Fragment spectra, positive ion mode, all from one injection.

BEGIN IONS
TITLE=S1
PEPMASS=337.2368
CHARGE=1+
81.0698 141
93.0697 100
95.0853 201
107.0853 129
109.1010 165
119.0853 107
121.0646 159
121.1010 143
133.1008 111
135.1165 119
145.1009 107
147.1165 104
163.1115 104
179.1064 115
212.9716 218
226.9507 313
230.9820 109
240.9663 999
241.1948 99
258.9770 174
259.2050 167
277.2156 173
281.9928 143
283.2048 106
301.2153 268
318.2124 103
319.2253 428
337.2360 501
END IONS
Composition C20H33O4+; not identified further. This scan alone may not settle the call. (p = 0.98). Observed at 4.5 min.

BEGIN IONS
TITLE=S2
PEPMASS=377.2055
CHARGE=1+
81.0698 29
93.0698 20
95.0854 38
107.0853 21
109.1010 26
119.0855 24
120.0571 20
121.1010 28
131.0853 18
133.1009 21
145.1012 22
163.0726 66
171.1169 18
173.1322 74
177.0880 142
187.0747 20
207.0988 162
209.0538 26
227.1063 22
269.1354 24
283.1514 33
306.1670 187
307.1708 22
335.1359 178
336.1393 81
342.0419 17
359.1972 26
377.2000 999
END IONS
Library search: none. No confident formula. Low-mass fragments fit 173.1322 C13H17+, 145.1012 C11H13+, 121.1010 C9H13+, 119.0855 C9H11+, 109.1010 C8H13+, 107.0853 C8H11+, 95.0854 C7H11+, 81.0698 C6H9+. Observed at 4.4 min.

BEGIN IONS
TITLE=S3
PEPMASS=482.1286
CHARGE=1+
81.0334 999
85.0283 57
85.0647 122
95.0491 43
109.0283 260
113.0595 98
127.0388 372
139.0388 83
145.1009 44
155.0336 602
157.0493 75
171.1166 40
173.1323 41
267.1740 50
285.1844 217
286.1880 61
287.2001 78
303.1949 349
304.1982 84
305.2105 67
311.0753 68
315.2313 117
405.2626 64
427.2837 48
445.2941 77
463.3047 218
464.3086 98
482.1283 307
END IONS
Best ion formula, uncertain: C21H24NO12+. (p = 0.53). Observed at 4.4 min.
Chance of each structure for C21H20O12 [M+NH4]+: O=C(OC1CC(O)(C(=O)O)CC(OC(=O)c2ccc(O)c(O)c2)C1O)c1ccc(O)c(O)c1 0.09; O=C(OC1CC(O)(C(=O)O)CC(O)C1OC(=O)c1ccc(O)c(O)c1)c1ccc(O)c(O)c1 0.06; not listed 0.85

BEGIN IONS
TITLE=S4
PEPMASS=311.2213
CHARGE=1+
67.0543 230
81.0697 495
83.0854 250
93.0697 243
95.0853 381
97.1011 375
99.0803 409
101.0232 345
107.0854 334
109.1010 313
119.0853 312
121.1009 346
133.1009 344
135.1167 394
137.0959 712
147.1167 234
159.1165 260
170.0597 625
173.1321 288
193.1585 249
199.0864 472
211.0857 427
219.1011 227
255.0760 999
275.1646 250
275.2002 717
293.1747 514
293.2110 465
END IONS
Fragment formulas: 293.2110 C18H29O3+, 275.2002 C18H27O2+, 137.0959 C9H13O+, 135.1167 C10H15+, 99.0803 C6H11O+, 81.0697 C6H9+. Composition C18H31O4+; not identified further. (p = 1.00). Observed at 4.4 min.

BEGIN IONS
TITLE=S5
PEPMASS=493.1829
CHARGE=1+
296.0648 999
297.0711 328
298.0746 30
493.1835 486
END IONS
Likely formula C26H30O8 ([M+Na]+, ion C26H30NaO8+). Another ion of the same compound would help confirm this. (p = 0.83). Observed at 4.5 min.

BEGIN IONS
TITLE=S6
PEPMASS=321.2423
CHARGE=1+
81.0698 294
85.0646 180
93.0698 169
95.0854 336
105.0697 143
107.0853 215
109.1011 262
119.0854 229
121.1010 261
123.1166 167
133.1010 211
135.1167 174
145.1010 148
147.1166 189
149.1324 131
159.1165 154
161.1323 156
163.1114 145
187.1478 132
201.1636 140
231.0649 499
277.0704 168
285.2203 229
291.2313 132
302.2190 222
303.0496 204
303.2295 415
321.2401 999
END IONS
Assigned ions: 95.0854 C7H11+, 81.0698 C6H9+. Likely formula C20H32O3 ([M+H]+, ion C20H33O3+). (p = 0.84). Observed at 4.4 min.

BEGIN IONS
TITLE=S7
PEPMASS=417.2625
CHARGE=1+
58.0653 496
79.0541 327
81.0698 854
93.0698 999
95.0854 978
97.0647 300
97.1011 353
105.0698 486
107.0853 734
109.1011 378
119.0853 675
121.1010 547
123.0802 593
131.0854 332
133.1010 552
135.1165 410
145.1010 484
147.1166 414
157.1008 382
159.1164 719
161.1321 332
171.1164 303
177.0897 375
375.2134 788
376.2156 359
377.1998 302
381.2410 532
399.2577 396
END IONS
Likely formula C25H36O5 ([M+H]+, ion C25H37O5+). (p = 0.75). Observed at 4.4 min.

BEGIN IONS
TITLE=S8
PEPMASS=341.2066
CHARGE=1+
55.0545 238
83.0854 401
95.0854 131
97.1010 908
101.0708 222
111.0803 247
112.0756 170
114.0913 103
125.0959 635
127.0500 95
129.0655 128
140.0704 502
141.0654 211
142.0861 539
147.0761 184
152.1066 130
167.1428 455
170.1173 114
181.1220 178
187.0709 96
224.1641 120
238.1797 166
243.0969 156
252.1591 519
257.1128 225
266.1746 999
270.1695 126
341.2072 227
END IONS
Best ion formula, uncertain: C17H29N2O5+. Another ion of the same compound would help confirm this. (p = 0.55). Observed at 4.4 min.

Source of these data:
Source: Alternaria
MS platform: Q Exactive
Study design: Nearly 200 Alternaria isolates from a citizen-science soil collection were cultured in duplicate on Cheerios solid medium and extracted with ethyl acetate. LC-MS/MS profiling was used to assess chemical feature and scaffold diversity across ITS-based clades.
Material: fungal culture extract
Time: 3 weeks
Extract: ethyl acetate
Method: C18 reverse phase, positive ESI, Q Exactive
Dataset: Chemical and Genetic Fungal Diversity
